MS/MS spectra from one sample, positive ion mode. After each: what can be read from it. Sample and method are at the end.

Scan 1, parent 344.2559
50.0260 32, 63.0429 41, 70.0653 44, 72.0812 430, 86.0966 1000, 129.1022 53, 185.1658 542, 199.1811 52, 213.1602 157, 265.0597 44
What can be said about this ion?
[M+H]+ of C17H33N3O4; a weak lead is Val-Leu-Ile, CCC(C)C(NC(=O)C(CC(C)C)NC(=O)C(N)C(C)C)C(=O)O or something close to it. tR 169 s.
Peak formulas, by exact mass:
- 70.0653 = C4H8N+
- 72.0812 = C4H10N+
- 86.0966 = C5H12N+
- 129.1022 = C6H13N2O+
- 185.1658 = C10H21N2O+ (C7H13NO3 lost)
- 199.1811 = C11H23N2O+ (C6H11NO3 lost)
- 213.1602 = C11H21N2O2+ (C6H13NO2 lost)
Ranked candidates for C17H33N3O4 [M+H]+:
- Val-Ile-Ile, CCC(C)C(NC(=O)C(NC(=O)C(N)C(C)C)C(C)CC)C(=O)O: 0.06
- Val-Ile-Leu, CCC(C)C(NC(=O)C(N)C(C)C)C(=O)NC(CC(C)C)C(=O)O: 0.04
- Val-Leu-Ile, CCC(C)C(NC(=O)C(CC(C)C)NC(=O)C(N)C(C)C)C(=O)O: 0.03
- not listed: 0.87

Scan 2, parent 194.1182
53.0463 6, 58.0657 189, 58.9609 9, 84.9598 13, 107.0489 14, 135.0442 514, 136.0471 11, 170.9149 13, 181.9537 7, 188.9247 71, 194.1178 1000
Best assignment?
[M]+ of C11H16NO2; best candidate, uncertain: (4-carboxyphenyl)methyl-trimethylazanium, C[N+](C)(C)Cc1ccc(C(=O)O)cc1. tR 198 s.
Peak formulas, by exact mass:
- 58.0657 = C3H8N+ (C8H8O2 lost)
- 135.0442 = C8H7O2+ (C3H9N lost)
- 194.1178 = C11H16NO2+ precursor
Ranked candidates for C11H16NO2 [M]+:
- (4-carboxyphenyl)methyl-trimethylazanium, C[N+](C)(C)Cc1ccc(C(=O)O)cc1: 0.57
- (3-carboxyphenyl)methyl-trimethylazanium, C[N+](C)(C)Cc1cccc(C(=O)O)c1: 0.06
- not listed: 0.37

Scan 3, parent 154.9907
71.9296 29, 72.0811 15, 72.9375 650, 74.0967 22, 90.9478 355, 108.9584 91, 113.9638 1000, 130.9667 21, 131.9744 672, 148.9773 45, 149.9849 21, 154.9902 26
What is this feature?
Likely inorganic or metal-containing ion. tR 201 s.

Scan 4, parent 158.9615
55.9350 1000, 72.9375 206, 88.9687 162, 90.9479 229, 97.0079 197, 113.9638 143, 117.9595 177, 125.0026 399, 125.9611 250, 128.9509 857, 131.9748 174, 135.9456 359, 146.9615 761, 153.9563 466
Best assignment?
Likely inorganic or metal-containing ion. tR 210 s.

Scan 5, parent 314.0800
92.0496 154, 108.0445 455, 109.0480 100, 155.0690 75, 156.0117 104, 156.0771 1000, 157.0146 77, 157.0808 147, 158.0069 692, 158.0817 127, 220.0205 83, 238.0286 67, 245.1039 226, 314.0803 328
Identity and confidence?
Fragments with one fitting formula: 158.0817 C7H12NO3+, 108.0445 C6H6NO+, 92.0496 C6H6N+. No confident formula. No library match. tR 212 s.

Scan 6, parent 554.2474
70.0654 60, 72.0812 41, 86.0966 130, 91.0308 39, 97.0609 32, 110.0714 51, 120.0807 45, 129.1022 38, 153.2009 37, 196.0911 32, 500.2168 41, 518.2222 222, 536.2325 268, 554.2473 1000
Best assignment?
Losses from the precursor: 3 H2O to 500.2168. Fragments with one fitting formula: 120.0807 C8H10N+, 110.0714 C5H8N3+, 86.0966 C5H12N+, 72.0812 C4H10N+, 70.0654 C4H8N+. No confident formula. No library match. tR 220 s.

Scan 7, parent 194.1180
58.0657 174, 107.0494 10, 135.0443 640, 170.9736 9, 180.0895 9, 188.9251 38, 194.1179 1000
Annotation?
[M]+ of C11H16NO2; best candidate, uncertain: (4-carboxyphenyl)methyl-trimethylazanium, C[N+](C)(C)Cc1ccc(C(=O)O)cc1. tR 228 s.
Peak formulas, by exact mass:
- 58.0657 = C3H8N+ (C8H8O2 lost)
- 135.0443 = C8H7O2+ (C3H9N lost)
- 194.1179 = C11H16NO2+ precursor
Ranked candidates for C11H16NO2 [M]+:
- (4-carboxyphenyl)methyl-trimethylazanium, C[N+](C)(C)Cc1ccc(C(=O)O)cc1: 0.58
- (3-carboxyphenyl)methyl-trimethylazanium, C[N+](C)(C)Cc1cccc(C(=O)O)c1: 0.06
- not listed: 0.36

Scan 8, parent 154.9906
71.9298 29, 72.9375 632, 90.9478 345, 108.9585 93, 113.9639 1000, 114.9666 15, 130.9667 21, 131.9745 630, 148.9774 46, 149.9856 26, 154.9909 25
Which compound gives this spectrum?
Likely inorganic or metal-containing ion. tR 231 s.

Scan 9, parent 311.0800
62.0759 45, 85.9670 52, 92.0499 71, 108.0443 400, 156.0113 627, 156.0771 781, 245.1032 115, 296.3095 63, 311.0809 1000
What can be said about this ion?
[M+H]+ of C12H14N4O4S, probably Sulfadimethoxine, COc1cc(NS(=O)(=O)c2ccc(N)cc2)nc(OC)n1. tR 240 s.
Peak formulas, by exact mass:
- 92.0499 = C6H6N+ from *c1ccc(N)cc1
- 108.0443 = C6H6NO+
- 156.0113 = C6H6NO2S+ from *S(=O)(=O)c1ccc(N)cc1
- 156.0771 = C6H10N3O2+ from *Nc1cc(OC)nc(OC)n1
- 245.1032 = C12H13N4O2+ (H2O2S lost)
- 311.0809 = C12H15N4O4S+ precursor
Ranked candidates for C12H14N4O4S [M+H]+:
- Sulfadimethoxine, COc1cc(NS(=O)(=O)c2ccc(N)cc2)nc(OC)n1: 0.77
- sulphamoprine, COc1cc(OC)nc(NS(=O)(=O)c2ccc(N)cc2)n1: 0.09
- Sulfadoxine, COc1ncnc(NS(=O)(=O)c2ccc(N)cc2)c1OC: 0.05
- not listed: 0.09

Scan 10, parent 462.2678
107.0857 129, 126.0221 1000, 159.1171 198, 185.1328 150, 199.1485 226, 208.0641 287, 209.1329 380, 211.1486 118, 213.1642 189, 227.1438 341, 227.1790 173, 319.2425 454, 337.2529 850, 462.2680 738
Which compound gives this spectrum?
Ion formula probably C26H40NO4S+. tR 249 s.
Peak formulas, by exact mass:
- 107.0857 = C8H11+
- 126.0221 = C2H8NO3S+
- 159.1171 = C12H15+
- 185.1328 = C14H17+
- 199.1485 = C15H19+
- 208.0641 = C7H14NO4S+
- 209.1329 = C16H17+
- 211.1486 = C16H19+
- 213.1642 = C16H21+
- 227.1438 = C16H19O+
- 227.1790 = C17H23+
- 319.2425 = C24H31+ (C2H9NO4S lost)
- 337.2529 = C24H33O+ (C2H7NO3S lost)
- 462.2680 = C26H40NO4S+ precursor

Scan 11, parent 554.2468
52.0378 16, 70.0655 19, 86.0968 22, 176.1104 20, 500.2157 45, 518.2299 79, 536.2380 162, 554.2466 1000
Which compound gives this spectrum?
Losses from the precursor: H2O to 536.2380, 3 H2O to 500.2157. Fragments with one fitting formula: 86.0968 C5H12N+, 70.0655 C4H8N+. No confident formula. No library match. tR 251 s.

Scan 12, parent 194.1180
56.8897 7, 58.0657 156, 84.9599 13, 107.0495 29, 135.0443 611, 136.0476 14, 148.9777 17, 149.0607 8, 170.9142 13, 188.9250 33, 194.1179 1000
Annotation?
[M]+ of C11H16NO2; best candidate, uncertain: (4-carboxyphenyl)methyl-trimethylazanium, C[N+](C)(C)Cc1ccc(C(=O)O)cc1. tR 258 s.
Peak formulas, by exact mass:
- 58.0657 = C3H8N+ (C8H8O2 lost)
- 107.0495 = C7H7O+ (C4H9NO lost)
- 135.0443 = C8H7O2+ (C3H9N lost)
- 194.1179 = C11H16NO2+ precursor
Ranked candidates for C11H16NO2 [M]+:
- (4-carboxyphenyl)methyl-trimethylazanium, C[N+](C)(C)Cc1ccc(C(=O)O)cc1: 0.57
- (3-carboxyphenyl)methyl-trimethylazanium, C[N+](C)(C)Cc1cccc(C(=O)O)c1: 0.06
- not listed: 0.37

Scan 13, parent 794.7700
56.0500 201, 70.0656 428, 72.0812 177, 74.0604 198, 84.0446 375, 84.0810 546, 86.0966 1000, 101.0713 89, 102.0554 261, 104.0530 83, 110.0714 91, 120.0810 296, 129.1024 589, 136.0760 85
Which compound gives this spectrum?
Fragments with one fitting formula: 136.0760 C8H10NO+, 120.0810 C8H10N+, 110.0714 C5H8N3+, 102.0554 C4H8NO2+, 101.0713 C4H9N2O+, 86.0966 C5H12N+, 84.0810 C5H10N+, 84.0446 C4H6NO+, 74.0604 C3H8NO+, 72.0812 C4H10N+, 70.0656 C4H8N+, 56.0500 C3H6N+. No confident formula. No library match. tR 265 s.

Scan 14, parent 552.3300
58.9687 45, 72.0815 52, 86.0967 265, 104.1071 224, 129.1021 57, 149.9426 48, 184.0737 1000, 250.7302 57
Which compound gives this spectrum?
A weak lead: LPC 18:2;O2, C26H50NO9P, [M+H]+. tR 268 s.
Peak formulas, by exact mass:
- 72.0815 = C4H10N+
- 86.0967 = C5H12N+
- 104.1071 = C5H14NO+
- 184.0737 = C5H15NO4P+

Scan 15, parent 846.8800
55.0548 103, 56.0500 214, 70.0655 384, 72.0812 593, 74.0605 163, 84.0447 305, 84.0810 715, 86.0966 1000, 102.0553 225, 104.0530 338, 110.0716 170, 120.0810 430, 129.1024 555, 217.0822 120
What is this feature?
Fragments with one fitting formula: 129.1024 C6H13N2O+, 120.0810 C8H10N+, 102.0553 C4H8NO2+, 86.0966 C5H12N+, 84.0810 C5H10N+, 84.0447 C4H6NO+, 74.0605 C3H8NO+, 72.0812 C4H10N+, 70.0655 C4H8N+, 56.0500 C3H6N+, 55.0548 C4H7+. No confident formula. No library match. tR 270 s.

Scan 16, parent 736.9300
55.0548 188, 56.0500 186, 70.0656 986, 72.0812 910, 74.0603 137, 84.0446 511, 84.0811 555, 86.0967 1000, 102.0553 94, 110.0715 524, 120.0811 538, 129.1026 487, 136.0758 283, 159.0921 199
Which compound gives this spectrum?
Fragments with one fitting formula: 159.0921 C10H11N2+, 129.1026 C6H13N2O+, 120.0811 C8H10N+, 102.0553 C4H8NO2+, 86.0967 C5H12N+, 84.0811 C5H10N+, 84.0446 C4H6NO+, 74.0603 C3H8NO+, 72.0812 C4H10N+, 70.0656 C4H8N+, 56.0500 C3H6N+, 55.0548 C4H7+. No confident formula. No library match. tR 281 s.

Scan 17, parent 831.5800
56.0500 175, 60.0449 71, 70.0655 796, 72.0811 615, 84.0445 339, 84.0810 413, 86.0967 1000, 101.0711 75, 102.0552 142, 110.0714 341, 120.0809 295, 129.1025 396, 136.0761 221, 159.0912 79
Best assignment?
Fragments with one fitting formula: 159.0912 C10H11N2+, 136.0761 C8H10NO+, 129.1025 C6H13N2O+, 120.0809 C8H10N+, 110.0714 C5H8N3+, 102.0552 C4H8NO2+, 101.0711 C4H9N2O+, 86.0967 C5H12N+, 84.0810 C5H10N+, 84.0445 C4H6NO+, 72.0811 C4H10N+, 70.0655 C4H8N+, 60.0449 C2H6NO+, 56.0500 C3H6N+. No confident formula. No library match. tR 301 s.

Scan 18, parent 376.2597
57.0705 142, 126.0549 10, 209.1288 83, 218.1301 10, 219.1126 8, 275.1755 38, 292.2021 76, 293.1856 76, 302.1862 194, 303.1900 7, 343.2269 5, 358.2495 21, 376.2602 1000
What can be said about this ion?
[M+H]+ of C21H33N3O3, probably CC(C)(C)C(=O)Nc1cc(NC(=O)C(C)(C)C)cc(NC(=O)C(C)(C)C)c1. tR 313 s.
Peak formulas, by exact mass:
- 57.0705 = C4H9+ from *C(C)(C)C
- 126.0549 = C6H8NO2+
- 209.1288 = C11H17N2O2+ (C10H17NO lost)
- 218.1301 = C12H16N3O+ (C9H18O2 lost)
- 219.1126 = C12H15N2O2+ (C9H19NO lost)
- 275.1755 = C16H23N2O2+ from *c1cc(NC(=O)C(C)(C)C)cc(NC(=O)C(C)(C)C)c1
- 292.2021 = C16H26N3O2+ from *Nc1cc(NC(=O)C(C)(C)C)cc(NC(=O)C(C)(C)C)c1
- 293.1856 = C16H25N2O3+ (C5H9N lost)
- 302.1862 = C17H24N3O2+ (C4H10O lost)
- 358.2495 = C21H32N3O2+ (H2O lost)
- 376.2602 = C21H34N3O3+ precursor
Ranked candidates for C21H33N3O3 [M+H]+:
- CC(C)(C)C(=O)Nc1cc(NC(=O)C(C)(C)C)cc(NC(=O)C(C)(C)C)c1: 0.76
- not listed: 0.24

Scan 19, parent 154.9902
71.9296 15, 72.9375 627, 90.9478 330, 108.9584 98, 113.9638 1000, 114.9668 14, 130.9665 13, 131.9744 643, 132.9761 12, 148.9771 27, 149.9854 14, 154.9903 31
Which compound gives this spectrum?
Likely inorganic or metal-containing ion. tR 320 s.

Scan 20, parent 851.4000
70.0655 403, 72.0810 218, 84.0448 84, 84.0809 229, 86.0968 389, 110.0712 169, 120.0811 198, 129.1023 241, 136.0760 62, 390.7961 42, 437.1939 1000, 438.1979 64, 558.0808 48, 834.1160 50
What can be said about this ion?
Fragments with one fitting formula: 136.0760 C8H10NO+, 120.0811 C8H10N+, 110.0712 C5H8N3+, 86.0968 C5H12N+, 84.0809 C5H10N+, 84.0448 C4H6NO+, 72.0810 C4H10N+, 70.0655 C4H8N+. No confident formula. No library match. tR 330 s.

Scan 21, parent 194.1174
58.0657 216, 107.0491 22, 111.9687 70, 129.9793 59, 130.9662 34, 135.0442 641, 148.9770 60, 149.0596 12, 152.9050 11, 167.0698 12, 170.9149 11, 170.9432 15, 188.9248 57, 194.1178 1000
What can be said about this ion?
Ion formula C11H16NO2+; adduct and structure open. This scan alone may not settle the call. tR 334 s.
Peak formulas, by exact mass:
- 58.0657 = C3H8N+ (C8H8O2 lost)
- 135.0442 = C8H7O2+ (C3H9N lost)
- 194.1178 = C11H16NO2+ precursor
Ranked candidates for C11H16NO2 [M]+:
- (4-carboxyphenyl)methyl-trimethylazanium, C[N+](C)(C)Cc1ccc(C(=O)O)cc1: 0.47
- not listed: 0.53

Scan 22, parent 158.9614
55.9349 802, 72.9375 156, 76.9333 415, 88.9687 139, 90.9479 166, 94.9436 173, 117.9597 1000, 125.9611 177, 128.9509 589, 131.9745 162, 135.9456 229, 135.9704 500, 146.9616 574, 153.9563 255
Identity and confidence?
Likely inorganic or metal-containing ion. tR 335 s.

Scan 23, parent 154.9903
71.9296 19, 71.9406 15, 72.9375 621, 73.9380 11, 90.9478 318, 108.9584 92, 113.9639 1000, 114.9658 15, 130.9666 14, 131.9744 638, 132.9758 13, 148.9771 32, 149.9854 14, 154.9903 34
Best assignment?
Likely inorganic or metal-containing ion. tR 352 s.

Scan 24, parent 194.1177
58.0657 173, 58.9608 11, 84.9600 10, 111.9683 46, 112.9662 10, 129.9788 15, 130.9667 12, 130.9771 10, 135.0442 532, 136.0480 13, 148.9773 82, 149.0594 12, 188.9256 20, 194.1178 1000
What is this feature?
Ion formula C11H16NO2+; adduct and structure open. This scan alone may not settle the call. tR 364 s.
Peak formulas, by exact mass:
- 58.0657 = C3H8N+ (C8H8O2 lost)
- 135.0442 = C8H7O2+ (C3H9N lost)
- 194.1178 = C11H16NO2+ precursor
Ranked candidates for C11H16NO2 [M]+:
- (4-carboxyphenyl)methyl-trimethylazanium, C[N+](C)(C)Cc1ccc(C(=O)O)cc1: 0.47
- not listed: 0.53

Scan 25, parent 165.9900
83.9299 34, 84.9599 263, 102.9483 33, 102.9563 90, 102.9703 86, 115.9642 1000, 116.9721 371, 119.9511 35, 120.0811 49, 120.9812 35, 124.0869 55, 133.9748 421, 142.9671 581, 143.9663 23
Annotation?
Likely inorganic or metal-containing ion. tR 367 s.

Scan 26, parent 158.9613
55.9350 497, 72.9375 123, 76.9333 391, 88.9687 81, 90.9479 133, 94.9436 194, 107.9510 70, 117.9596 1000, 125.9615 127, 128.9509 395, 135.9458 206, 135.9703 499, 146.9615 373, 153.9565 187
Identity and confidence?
Likely inorganic or metal-containing ion. This scan alone may not settle the call. tR 369 s.

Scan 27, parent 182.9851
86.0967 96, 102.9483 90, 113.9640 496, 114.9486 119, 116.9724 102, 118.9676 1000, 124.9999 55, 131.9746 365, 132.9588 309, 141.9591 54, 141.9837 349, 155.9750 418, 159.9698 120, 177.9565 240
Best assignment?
Likely inorganic or metal-containing ion. tR 369 s.

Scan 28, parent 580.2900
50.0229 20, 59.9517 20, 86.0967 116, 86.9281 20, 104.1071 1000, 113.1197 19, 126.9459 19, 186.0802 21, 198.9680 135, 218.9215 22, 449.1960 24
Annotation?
Fragments with one fitting formula: 104.1071 C5H14NO+, 86.0967 C5H12N+. No confident formula. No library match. tR 370 s.

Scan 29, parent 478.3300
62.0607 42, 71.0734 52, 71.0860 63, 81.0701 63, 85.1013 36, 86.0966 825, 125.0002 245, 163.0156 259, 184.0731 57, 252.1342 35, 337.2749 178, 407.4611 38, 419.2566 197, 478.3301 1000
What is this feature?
Likely the lipid LPC 16:0 (C24H50NO7P, [M+H-H2O]+). tR 371 s.
Peak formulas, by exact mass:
- 62.0607 = C2H8NO+
- 71.0860 = C5H11+
- 81.0701 = C6H9+
- 85.1013 = C6H13+
- 86.0966 = C5H12N+
- 125.0002 = C2H6O4P+
- 163.0156 = C5H8O4P+
- 184.0731 = C5H15NO4P+
- 337.2749 = C21H37O3+ (C3H12NO3P lost)
- 419.2566 = C21H40O6P+ (C3H9N lost)
- 478.3301 = C24H49NO6P+ precursor

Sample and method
Sample origin: Mus musculus
Mass spectrometer: Q Exactive
Study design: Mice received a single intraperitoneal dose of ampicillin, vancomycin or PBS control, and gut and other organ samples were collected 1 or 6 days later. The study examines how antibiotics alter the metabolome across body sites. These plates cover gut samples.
Extract: methanol-water (1:1)
Method: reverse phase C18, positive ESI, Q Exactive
Material: esophagus
Title: ABX 3D Mouse Plates 1-16
